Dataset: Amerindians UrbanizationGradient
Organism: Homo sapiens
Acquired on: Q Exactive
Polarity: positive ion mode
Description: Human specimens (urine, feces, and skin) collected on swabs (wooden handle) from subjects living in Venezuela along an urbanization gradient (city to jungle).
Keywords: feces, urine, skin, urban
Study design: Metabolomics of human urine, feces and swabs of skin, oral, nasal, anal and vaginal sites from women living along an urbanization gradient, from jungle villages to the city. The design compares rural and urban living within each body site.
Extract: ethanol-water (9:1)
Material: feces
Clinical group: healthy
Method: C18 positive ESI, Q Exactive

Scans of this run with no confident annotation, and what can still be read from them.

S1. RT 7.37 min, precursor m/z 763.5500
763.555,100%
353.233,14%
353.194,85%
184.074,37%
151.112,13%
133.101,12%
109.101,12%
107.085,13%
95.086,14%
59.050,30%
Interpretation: Fragments with one fitting formula: 151.112 C10H15O+, 109.101 C8H13+, 107.085 C8H11+, 95.086 C7H11+, 59.050 C3H7O+.

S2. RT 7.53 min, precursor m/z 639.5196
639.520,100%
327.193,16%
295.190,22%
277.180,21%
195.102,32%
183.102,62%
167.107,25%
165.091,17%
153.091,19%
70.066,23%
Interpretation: Fragments with one fitting formula: 70.066 C4H8N+. Often a marker: 70.066 (proline immonium); isomers are possible.

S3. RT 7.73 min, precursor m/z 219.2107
155.933,100%
149.133,31% "C11H17+ (C5H10 lost)"
137.923,38%
135.117,26% "C10H15+ (C6H12 lost)"
131.974,35%
123.117,55% "C9H15+ (C7H12 lost)"
113.964,63%
109.101,71% "C8H13+"
95.086,60% "C7H11+"
81.070,59% "C6H9+"
Interpretation: Composition C16H27+; not identified further. Estimated probability 0.94.

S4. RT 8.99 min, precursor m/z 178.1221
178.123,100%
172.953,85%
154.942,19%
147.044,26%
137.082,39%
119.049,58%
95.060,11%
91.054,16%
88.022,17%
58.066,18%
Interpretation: Tentative composition C11H16NO+. The call may need more than this one scan.
